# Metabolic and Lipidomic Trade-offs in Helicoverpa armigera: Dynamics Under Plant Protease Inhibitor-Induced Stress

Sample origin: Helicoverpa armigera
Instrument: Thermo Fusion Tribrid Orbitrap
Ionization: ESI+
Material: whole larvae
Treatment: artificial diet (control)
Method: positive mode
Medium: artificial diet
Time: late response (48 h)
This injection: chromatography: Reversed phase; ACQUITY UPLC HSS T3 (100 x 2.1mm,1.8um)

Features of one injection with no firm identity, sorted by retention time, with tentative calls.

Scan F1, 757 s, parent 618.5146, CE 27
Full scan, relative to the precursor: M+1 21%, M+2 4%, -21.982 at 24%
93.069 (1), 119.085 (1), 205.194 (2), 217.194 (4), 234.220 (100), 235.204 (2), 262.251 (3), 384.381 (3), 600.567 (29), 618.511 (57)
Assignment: The ion is C37H70NaO5+. The selected precursor is its M+1 isotope peak.

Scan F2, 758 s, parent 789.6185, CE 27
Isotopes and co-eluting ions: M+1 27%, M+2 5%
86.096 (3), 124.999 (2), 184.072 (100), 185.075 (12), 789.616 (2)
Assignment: Lipid PC 36:1 (C44H86NO8P, [M+H]+); chains and positions are not fixed. The selected precursor is its M+1 isotope peak. Estimated probability 0.91.

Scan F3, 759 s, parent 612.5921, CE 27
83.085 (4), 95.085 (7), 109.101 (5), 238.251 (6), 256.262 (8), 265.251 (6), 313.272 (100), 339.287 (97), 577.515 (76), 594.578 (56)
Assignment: The ion is C38H78NO4+. Some main peaks are unassigned, so the spectrum may be mixed. The spectrum may be mixed.
